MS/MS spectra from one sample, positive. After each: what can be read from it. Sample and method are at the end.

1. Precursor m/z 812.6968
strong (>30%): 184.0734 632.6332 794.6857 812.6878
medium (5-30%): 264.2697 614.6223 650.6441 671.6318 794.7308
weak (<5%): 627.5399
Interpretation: Mass differences fit H2O to 794.6857, C6H10O5 to 650.6441, C6H12O6 to 632.6332. No formula scored well. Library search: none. It comes off at 8.4 min.

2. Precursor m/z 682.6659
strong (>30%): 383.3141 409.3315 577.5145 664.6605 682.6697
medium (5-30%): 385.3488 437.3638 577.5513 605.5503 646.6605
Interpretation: Likely the lipid Cer 43:0;O3 (C43H87NO4, [M+H]+). It comes off at 8.8 min.

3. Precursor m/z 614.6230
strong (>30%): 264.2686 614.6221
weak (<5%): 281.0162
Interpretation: Tentative composition C42H80NO+. (p = 0.73). It comes off at 8.9 min.
Assigned peaks: 614.6221 C42H80NO+ precursor; 264.2686 C18H34N+

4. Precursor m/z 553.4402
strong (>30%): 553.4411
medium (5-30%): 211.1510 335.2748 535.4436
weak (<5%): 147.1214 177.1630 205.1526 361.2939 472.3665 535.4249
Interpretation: Tentative composition C40H57O+. It comes off at 8.8 min.

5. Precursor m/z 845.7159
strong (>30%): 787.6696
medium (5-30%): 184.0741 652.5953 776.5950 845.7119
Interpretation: Tentative composition C48H97N2O9+. This ion alone may not settle the call. (p = 0.52). It comes off at 7.7 min.
Assigned peaks: 845.7119 C48H97N2O9+ precursor; 787.6696 C46H91O9+; 184.0741 C9H12O4+•

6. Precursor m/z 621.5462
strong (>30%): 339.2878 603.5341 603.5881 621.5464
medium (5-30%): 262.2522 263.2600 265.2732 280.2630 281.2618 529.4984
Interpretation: Tentative composition C39H73O5+. It comes off at 8.1 min.

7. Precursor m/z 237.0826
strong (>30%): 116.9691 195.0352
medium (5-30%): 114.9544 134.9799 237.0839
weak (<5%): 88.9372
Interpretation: Reads as calcium adduct ion (CaC8H21O3S+). (p = 0.93). It comes off at 8.8 min.

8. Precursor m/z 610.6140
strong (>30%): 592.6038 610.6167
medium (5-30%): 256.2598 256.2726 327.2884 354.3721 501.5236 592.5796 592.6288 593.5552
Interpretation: Tentatively the lipid Cer 39:0;O2 (C39H79NO3, [M+H]+). A better scan would help confirm this. (p = 0.56). It comes off at 8.5 min.
Assigned peaks: 610.6167 C39H80NO3+ precursor; 592.6038 C39H78NO2+; 354.3721 C23H48NO+; 327.2884 C20H39O3+

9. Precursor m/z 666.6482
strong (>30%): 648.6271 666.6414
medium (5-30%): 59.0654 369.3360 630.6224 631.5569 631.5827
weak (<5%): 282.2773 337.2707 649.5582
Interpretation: Reads as inorganic or metal-containing ion. A better scan would help confirm this. (p = 0.78). It comes off at 8.3 min.

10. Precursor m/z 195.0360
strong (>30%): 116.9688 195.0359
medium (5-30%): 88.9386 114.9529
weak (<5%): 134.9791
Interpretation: Reads as inorganic or metal-containing ion. (p = 0.80). It comes off at 8.4 min.

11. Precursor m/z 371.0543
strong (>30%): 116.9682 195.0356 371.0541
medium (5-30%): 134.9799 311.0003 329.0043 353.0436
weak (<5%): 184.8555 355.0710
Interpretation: Reads as metal adduct ion. (p = 0.78). It comes off at 8.7 min.

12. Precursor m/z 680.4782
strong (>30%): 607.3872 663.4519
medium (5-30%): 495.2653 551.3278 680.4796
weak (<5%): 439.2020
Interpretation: Likely Tris(2,4-di-tert-butylphenyl)phosphate, CC(C)(C)c1ccc(OP(=O)(Oc2ccc(C(C)(C)C)cc2C(C)(C)C)Oc2ccc(C(C)(C)C)cc2C(C)(C)C)c(C(C)(C)C)c1 (C42H63O4P, [M+NH4]+). Likely class: Organic phosphoric acids and derivatives. (p = 0.73). It comes off at 7.6 min.
Assigned peaks: 680.4796 C42H67NO4P+ precursor; 663.4519 C42H64O4P+; 551.3278 C34H48O4P+; 495.2653 C30H40O4P+; 439.2020 C26H32O4P+
Ranked candidates for C42H63O4P [M+NH4]+: 73% Tris(2,4-di-tert-butylphenyl)phosphate, CC(C)(C)c1ccc(OP(=O)(Oc2ccc(C(C)(C)C)cc2C(C)(C)C)Oc2ccc(C(C)(C)C)cc2C(C)(C)C)c(C(C)(C)C)c1; 4% tris(3,5-ditert-butylphenyl) phosphate, CC(C)(C)c1cc(OP(=O)(Oc2cc(C(C)(C)C)cc(C(C)(C)C)c2)Oc2cc(C(C)(C)C)cc(C(C)(C)C)c2)cc(C(C)(C)C)c1; 23% other

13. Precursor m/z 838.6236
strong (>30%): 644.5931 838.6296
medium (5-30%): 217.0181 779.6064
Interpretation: Likely the lipid PC 38:1 (C46H90NO8P, [M+Na]+). This ion alone may not settle the call. (p = 0.71). It comes off at 8.5 min.

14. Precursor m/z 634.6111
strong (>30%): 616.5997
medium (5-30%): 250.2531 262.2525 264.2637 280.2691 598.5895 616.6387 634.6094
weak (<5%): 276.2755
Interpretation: Ion formula C41H80NO3+; adduct and structure open. A better scan would help confirm this. It comes off at 8.3 min.

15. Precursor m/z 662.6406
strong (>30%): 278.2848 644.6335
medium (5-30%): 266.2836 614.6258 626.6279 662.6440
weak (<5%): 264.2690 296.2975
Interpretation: Tentatively the lipid Cer 43:2;O2 (C43H83NO3, [M+H]+). (p = 0.59). It comes off at 8.6 min.
Assigned peaks: 662.6440 C43H84NO3+ precursor; 644.6335 C43H82NO2+; 614.6258 C42H80NO+; 278.2848 C19H36N+; 266.2836 C18H36N+; 264.2690 C18H34N+

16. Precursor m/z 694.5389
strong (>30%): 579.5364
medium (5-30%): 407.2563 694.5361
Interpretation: Ion formula C37H77NO8P+; adduct and structure open. It comes off at 8.6 min.

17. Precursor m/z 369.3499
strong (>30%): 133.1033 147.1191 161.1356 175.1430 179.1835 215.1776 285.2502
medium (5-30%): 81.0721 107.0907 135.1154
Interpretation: No formula scored well. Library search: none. It comes off at 9.0 min.

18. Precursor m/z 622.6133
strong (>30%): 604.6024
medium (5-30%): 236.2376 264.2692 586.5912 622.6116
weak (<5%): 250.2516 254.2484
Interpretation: Tentatively the lipid Cer 40:1;O2 (C40H79NO3, [M+H]+). (p = 0.56). It comes off at 8.5 min.
Assigned peaks: 622.6116 C40H80NO3+ precursor; 604.6024 C40H78NO2+; 586.5912 C40H76NO+; 264.2692 C18H34N+; 254.2484 C16H32NO+; 236.2376 C16H30N+

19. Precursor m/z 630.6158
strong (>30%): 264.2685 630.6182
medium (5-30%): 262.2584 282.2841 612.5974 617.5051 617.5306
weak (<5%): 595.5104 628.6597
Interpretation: Ion formula C42H80NO2+; adduct and structure open. A better scan would help confirm this. It comes off at 8.0 min.

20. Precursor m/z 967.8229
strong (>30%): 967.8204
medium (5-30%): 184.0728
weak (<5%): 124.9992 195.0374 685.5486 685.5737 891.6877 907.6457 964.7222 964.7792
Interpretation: Tentative composition C57H112N2O7P+. It comes off at 9.1 min.
Assigned peaks: 967.8204 C57H112N2O7P+ precursor; 184.0728 C5H15NO4P+

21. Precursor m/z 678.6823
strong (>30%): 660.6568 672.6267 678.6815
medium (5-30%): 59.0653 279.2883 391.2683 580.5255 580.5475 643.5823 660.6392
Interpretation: Reads as inorganic or metal-containing ion. (p = 0.80). It comes off at 8.8 min.

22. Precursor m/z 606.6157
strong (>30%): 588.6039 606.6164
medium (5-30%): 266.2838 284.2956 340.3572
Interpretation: Ion formula C40H80NO2+; adduct and structure open. Likely class: Sphingolipids. (p = 1.00). It comes off at 8.5 min.
Assigned peaks: 606.6164 C40H80NO2+ precursor; 340.3572 C22H46NO+; 284.2956 C18H38NO+; 266.2838 C18H36N+
Ranked candidates for C40H79NO2 [M+H]+: 43% N-[(E,2S,3R)-3-hydroxyoctadec-4-en-2-yl]docosanamide, CCCCCCCCCCCCCC=CC(O)C(C)NC(=O)CCCCCCCCCCCCCCCCCCCCC; 3% CCCCCCCCCCCCCC=CC(O)CCNC(=O)CCCCCCCCCCCCCCCCCCCCC (in silico); 3% CCCCCCCCCCCCCC=CCC(CO)NC(=O)CCCCCCCCCCCCCCCCCCCCC (in silico); 51% other

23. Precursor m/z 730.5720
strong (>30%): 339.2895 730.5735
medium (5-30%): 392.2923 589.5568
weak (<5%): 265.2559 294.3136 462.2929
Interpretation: Tentatively the lipid PE O-36:2 (C41H80NO7P, [M+H]+). (p = 0.55). It comes off at 7.7 min.
Assigned peaks: 730.5735 C41H81NO7P+ precursor; 589.5568 C39H73O3+; 392.2923 C20H43NO4P+; 339.2895 C21H39O3+

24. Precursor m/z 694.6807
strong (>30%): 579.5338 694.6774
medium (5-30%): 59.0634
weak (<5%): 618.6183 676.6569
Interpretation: Reads as inorganic or metal-containing ion. (p = 0.80). It comes off at 8.7 min.

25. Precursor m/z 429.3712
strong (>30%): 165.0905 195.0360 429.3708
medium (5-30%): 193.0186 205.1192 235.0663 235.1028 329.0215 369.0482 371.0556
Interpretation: Ion formula C29H49O2+; adduct and structure open. A better scan would help confirm this. It comes off at 8.9 min.

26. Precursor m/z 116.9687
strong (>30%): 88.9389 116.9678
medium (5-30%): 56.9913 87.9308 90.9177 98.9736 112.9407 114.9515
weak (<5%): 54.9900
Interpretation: Reads as inorganic or metal-containing ion. (p = 0.80). It comes off at 8.9 min.

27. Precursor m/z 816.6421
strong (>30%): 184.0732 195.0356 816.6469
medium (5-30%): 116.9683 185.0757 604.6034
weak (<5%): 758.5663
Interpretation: Ion C46H91NO8P+, likely [M+H]+ of C46H90NO8P; structure open. Likely class: Glycerophospholipids. A better scan would help confirm this. (p = 0.84). It comes off at 8.5 min.
Assigned peaks: 816.6469 C46H91NO8P+ precursor; 758.5663 C42H81NO8P+; 604.6034 C40H78NO2+; 184.0732 C5H15NO4P+

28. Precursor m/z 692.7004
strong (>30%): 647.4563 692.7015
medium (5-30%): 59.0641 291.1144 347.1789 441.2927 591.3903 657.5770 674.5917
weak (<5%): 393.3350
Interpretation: Reads as inorganic or metal-containing ion. A better scan would help confirm this. (p = 0.78). It comes off at 9.0 min.

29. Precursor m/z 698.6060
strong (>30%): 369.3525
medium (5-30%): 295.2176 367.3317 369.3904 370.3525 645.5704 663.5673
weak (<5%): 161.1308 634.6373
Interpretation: Ion C45H80NO4+, likely [M+NH4]+ of C45H76O4; structure open. Likely class: Steroids and steroid derivatives. A better scan would help confirm this. (p = 0.91). It comes off at 8.7 min.
Assigned peaks: 369.3525 C27H45+

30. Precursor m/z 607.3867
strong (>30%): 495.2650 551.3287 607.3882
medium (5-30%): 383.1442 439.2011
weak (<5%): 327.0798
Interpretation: Ion C38H56O4P+, likely [M+H]+ of C38H55O4P; structure open. (p = 0.86). It comes off at 7.6 min.
Assigned peaks: 607.3882 C38H56O4P+ precursor; 551.3287 C34H48O4P+; 495.2650 C30H40O4P+
Ranked candidates for C38H55O4P [M+H]+: 16% CC(C)(C)c1ccc(OP(=O)(Oc2ccc(C(C)(C)C)cc2C(C)(C)C)Oc2ccc(C(C)(C)C)cc2C(C)(C)C)cc1 (in silico); 4% (2-tert-butylphenyl) bis(2,4-ditert-butylphenyl) phosphate, CC(C)(C)c1ccc(OP(=O)(Oc2ccccc2C(C)(C)C)Oc2ccc(C(C)(C)C)cc2C(C)(C)C)c(C(C)(C)C)c1; 80% other

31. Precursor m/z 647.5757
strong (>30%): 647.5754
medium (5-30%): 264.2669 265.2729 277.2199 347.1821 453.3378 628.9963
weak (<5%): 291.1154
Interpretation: Tentative composition C45H75O2+. A better scan would help confirm this. It comes off at 9.2 min.

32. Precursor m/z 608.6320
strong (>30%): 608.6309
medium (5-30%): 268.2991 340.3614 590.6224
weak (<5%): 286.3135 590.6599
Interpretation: Mass differences fit H2O to 590.6224. Candidate ion formulas, none certain: C40H82NO2+ (44% of fragment height). Top candidate: [M+H]+ of C40H81NO2. If C40H82NO2+: main product ions: 590.6224 C40H80NO+, 268.2991 C18H38N+. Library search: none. It comes off at 9.0 min.

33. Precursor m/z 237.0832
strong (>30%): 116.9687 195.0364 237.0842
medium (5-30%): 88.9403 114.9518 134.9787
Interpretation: Reads as calcium adduct ion (CaC8H21O3S+). (p = 0.93). It comes off at 8.2 min.

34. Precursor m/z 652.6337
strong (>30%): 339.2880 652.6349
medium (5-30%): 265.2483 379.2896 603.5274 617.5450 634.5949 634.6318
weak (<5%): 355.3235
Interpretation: Reads as inorganic or metal-containing ion. A better scan would help confirm this. (p = 0.78). It comes off at 8.0 min.

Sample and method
Sample origin: Homo sapiens
Method: QTOF positive mode
Material: plasma
Data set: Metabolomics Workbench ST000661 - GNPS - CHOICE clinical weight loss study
